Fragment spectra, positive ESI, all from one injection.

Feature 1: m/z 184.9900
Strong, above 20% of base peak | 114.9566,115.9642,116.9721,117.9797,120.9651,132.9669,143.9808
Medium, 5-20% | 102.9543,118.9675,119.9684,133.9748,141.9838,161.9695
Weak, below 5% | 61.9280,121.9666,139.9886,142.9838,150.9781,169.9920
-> Likely inorganic or metal-containing ion. Eluted at 9.8 min.

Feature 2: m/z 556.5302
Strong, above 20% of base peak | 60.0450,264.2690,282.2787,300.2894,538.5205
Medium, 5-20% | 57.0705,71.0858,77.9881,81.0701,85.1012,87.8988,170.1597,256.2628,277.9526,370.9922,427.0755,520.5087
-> A weak lead: Cer 34:0;O3, C34H69NO4, [M+H]+. Eluted at 9.3 min.
Fragment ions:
  538.5205 C34H68NO3+ loss of H2O
  520.5087 C34H66NO2+ loss of 2 H2O
  300.2894 C18H38NO2+
  282.2787 C18H36NO+
  264.2690 C18H34N+
  256.2628 C16H34NO+
  85.1012 C6H13+
  81.0701 C6H9+
  71.0858 C5H11+
  60.0450 C2H6NO+
  57.0705 C4H9+

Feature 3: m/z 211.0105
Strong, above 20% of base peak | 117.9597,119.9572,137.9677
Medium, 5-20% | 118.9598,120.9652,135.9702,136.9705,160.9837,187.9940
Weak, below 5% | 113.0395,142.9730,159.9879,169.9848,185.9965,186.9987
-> Likely inorganic or metal-containing ion. Eluted at 9.1 min.

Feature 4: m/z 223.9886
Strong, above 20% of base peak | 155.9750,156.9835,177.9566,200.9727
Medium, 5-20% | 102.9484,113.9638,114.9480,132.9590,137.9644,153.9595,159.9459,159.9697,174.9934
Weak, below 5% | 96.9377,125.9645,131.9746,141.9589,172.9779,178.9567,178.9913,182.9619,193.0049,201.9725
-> Likely inorganic or metal-containing ion. Eluted at 9.1 min.

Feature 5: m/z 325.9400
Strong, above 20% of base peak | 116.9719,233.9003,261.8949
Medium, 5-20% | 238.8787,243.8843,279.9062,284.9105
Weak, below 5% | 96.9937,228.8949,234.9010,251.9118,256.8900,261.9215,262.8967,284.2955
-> Likely inorganic or metal-containing ion. Eluted at 9.1 min.

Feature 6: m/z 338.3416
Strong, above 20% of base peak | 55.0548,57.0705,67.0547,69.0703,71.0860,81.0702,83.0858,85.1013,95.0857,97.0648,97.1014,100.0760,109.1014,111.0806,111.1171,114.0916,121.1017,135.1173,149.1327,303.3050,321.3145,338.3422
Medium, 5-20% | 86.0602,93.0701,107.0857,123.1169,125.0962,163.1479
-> Ion C22H44NO+, likely [M+H]+ of C22H43NO; structure open. Eluted at 9.0 min.
Fragment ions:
  338.3422 C22H44NO+ (precursor)
  321.3145 C22H41O+ loss of NH3
  303.3050 C22H39+ loss of H2O + NH3
  163.1479 C12H19+
  149.1327 C11H17+
  135.1173 C10H15+
  125.0962 C8H13O+
  123.1169 C9H15+
  121.1017 C9H13+
  114.0916 C6H12NO+
  111.1171 C8H15+
  111.0806 C7H11O+
  109.1014 C8H13+
  107.0857 C8H11+
  100.0760 C5H10NO+
  97.1014 C7H13+
  97.0648 C6H9O+
  95.0857 C7H11+
  93.0701 C7H9+
  86.0602 C4H8NO+
  85.1013 C6H13+
  83.0858 C6H11+
  81.0702 C6H9+
  71.0860 C5H11+
  69.0703 C5H9+
  67.0547 C5H7+
  57.0705 C4H9+
  55.0548 C4H7+

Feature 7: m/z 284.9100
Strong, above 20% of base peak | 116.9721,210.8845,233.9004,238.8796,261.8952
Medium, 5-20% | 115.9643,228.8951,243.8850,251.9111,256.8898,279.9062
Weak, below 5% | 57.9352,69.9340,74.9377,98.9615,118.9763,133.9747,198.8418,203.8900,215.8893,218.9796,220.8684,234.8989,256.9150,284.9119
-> Likely inorganic or metal-containing ion. Eluted at 9.9 min.

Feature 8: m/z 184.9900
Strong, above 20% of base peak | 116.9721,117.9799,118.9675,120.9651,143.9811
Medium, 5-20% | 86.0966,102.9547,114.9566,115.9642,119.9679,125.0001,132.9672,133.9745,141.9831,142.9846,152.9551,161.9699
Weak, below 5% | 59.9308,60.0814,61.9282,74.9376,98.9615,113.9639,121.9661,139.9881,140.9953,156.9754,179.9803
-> Likely inorganic or metal-containing ion. Eluted at 9.2 min.

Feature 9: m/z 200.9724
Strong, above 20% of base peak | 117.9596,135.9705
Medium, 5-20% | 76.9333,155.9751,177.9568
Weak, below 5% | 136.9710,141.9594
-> Likely inorganic or metal-containing ion. Eluted at 9.1 min.

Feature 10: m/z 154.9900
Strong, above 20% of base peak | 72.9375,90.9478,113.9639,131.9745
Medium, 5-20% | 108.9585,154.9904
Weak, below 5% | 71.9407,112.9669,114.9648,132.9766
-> Likely inorganic or metal-containing ion. Eluted at 9.1 min.

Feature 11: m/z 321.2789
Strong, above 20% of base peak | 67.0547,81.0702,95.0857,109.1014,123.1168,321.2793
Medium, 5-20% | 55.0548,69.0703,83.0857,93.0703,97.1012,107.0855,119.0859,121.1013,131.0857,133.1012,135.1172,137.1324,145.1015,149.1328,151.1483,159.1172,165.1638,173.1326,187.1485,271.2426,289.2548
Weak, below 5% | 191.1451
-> A weak lead: FA 20:2;O methyl ester, C21H38O3, [M+H-H2O]+. Eluted at 9.0 min.
Fragment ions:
  321.2793 C21H37O2+ (precursor)
  271.2426 C20H31+ loss of CH6O2
  173.1326 C13H17+
  165.1638 C12H21+
  159.1172 C12H15+
  151.1483 C11H19+
  149.1328 C11H17+
  145.1015 C11H13+
  137.1324 C10H17+
  135.1172 C10H15+
  133.1012 C10H13+
  131.0857 C10H11+
  123.1168 C9H15+
  121.1013 C9H13+
  119.0859 C9H11+
  109.1014 C8H13+
  107.0855 C8H11+
  97.1012 C7H13+
  95.0857 C7H11+
  93.0703 C7H9+
  83.0857 C6H11+
  81.0702 C6H9+
  69.0703 C5H9+
  67.0547 C5H7+
  55.0548 C4H7+

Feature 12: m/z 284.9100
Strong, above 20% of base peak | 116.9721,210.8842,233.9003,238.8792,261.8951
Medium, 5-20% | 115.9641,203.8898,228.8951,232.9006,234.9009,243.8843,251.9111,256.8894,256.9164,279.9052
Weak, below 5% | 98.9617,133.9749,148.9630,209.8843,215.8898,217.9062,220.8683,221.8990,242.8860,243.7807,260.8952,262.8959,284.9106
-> Likely inorganic or metal-containing ion. Eluted at 9.4 min.

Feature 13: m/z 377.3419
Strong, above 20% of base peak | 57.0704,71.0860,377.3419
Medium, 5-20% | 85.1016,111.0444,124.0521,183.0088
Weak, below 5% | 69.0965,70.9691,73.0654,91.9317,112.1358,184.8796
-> [M+H]+ of C25H44O2; a weak lead is 5-Nonadecylresorcinol, CCCCCCCCCCCCCCCCCCCc1cc(O)cc(O)c1 or something close to it. Likely class: Phenols. Eluted at 9.3 min.
Fragment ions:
  377.3419 C25H45O2+ (precursor)
  124.0521 C7H8O2+•
  111.0444 C6H7O2+
  85.1016 C6H13+
  73.0654 C4H9O+
  71.0860 C5H11+
  57.0704 C4H9+
Possible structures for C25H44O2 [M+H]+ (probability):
  5-Nonadecylresorcinol, CCCCCCCCCCCCCCCCCCCc1cc(O)cc(O)c1: 0.57
  not listed: 0.43

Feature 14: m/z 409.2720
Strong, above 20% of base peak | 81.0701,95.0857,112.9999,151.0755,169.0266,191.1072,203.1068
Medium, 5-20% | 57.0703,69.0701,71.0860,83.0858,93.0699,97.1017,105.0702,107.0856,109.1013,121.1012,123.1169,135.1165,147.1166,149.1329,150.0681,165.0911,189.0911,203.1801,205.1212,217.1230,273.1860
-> Ion C20H42O6P+, likely [M+H]+ of C20H41O6P; structure open. This scan alone may not settle the call. Eluted at 9.1 min.
Fragment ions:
  273.1860 C18H25O2+
  217.1230 C14H17O2+
  203.1801 C15H23+
  203.1068 C13H15O2+
  191.1072 C12H15O2+
  189.0911 C12H13O2+
  169.0266 C4H10O5P+
  165.0911 C10H13O2+
  151.0755 C9H11O2+
  149.1329 C11H17+
  147.1166 C11H15+
  135.1165 C10H15+
  123.1169 C9H15+
  121.1012 C9H13+
  112.9999 CH6O4P+
  109.1013 C8H13+
  107.0856 C8H11+
  105.0702 C8H9+
  97.1017 C7H13+
  95.0857 C7H11+
  93.0699 C7H9+
  83.0858 C6H11+
  81.0701 C6H9+
  71.0860 C5H11+
  69.0701 C5H9+
  57.0703 C4H9+
Possible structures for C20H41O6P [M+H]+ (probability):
  CCCCCCCCCCCCCCCC1OCC(COP(=O)(O)OC)O1 (in silico): 0.15
  not listed: 0.85

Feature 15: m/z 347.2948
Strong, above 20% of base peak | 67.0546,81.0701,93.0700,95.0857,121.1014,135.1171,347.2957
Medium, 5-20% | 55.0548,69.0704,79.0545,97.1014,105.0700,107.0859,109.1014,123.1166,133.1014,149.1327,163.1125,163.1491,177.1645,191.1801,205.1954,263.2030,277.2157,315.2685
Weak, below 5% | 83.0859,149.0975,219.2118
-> A weak lead: FA 22:4 methyl ester, C23H38O2, [M+H]+. Eluted at 9.1 min.
Fragment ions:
  347.2957 C23H39O2+ (precursor)
  315.2685 C22H35O+ loss of CH4O
  277.2157 C18H29O2+ loss of C5H10
  219.2118 C16H27+
  205.1954 C15H25+
  191.1801 C14H23+
  177.1645 C13H21+
  163.1491 C12H19+
  163.1125 C11H15O+
  149.1327 C11H17+
  135.1171 C10H15+
  133.1014 C10H13+
  123.1166 C9H15+
  121.1014 C9H13+
  109.1014 C8H13+
  107.0859 C8H11+
  105.0700 C8H9+
  97.1014 C7H13+
  95.0857 C7H11+
  93.0700 C7H9+
  83.0859 C6H11+
  81.0701 C6H9+
  79.0545 C6H7+
  69.0704 C5H9+
  67.0546 C5H7+
  55.0548 C4H7+

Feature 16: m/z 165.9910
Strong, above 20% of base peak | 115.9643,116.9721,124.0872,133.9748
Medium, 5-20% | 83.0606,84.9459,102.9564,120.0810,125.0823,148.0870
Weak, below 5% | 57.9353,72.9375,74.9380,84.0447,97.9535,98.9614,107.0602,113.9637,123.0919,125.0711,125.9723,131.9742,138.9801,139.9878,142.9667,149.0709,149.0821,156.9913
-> Likely inorganic or metal-containing ion. Eluted at 9.4 min.

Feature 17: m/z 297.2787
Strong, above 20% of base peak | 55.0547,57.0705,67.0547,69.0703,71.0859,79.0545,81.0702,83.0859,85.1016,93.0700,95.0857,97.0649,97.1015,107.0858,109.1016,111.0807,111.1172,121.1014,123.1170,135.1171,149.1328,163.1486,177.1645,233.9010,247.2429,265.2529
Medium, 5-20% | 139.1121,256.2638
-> A weak lead: FA 18:1 methyl ester, C19H36O2, [M+H]+. Eluted at 9.2 min.
Fragment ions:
  265.2529 C18H33O+ loss of CH4O
  247.2429 C18H31+ loss of CH6O2
  163.1486 C12H19+
  149.1328 C11H17+
  139.1121 C9H15O+
  135.1171 C10H15+
  123.1170 C9H15+
  121.1014 C9H13+
  111.1172 C8H15+
  111.0807 C7H11O+
  109.1016 C8H13+
  107.0858 C8H11+
  97.1015 C7H13+
  97.0649 C6H9O+
  95.0857 C7H11+
  93.0700 C7H9+
  85.1016 C6H13+
  83.0859 C6H11+
  81.0702 C6H9+
  79.0545 C6H7+
  71.0859 C5H11+
  69.0703 C5H9+
  67.0547 C5H7+
  57.0705 C4H9+
  55.0547 C4H7+

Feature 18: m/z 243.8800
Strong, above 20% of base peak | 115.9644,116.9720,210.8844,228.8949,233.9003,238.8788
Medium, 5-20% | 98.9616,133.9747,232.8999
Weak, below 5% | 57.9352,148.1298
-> Likely inorganic or metal-containing ion. Eluted at 9.2 min.

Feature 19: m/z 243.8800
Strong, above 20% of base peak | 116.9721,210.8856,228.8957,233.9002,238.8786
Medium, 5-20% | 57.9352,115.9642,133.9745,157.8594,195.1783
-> Likely inorganic or metal-containing ion. Eluted at 9.8 min.

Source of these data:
Sample origin: Mus musculus
Mass spectrometer: Q Exactive
Study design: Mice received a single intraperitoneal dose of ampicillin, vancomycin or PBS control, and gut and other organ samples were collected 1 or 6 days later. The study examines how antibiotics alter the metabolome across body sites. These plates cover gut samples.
Material: jejunum
Method: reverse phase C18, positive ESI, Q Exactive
Extract: methanol-water (1:1)
Data set: ABX 3D Mouse Plates 1-16
MassIVE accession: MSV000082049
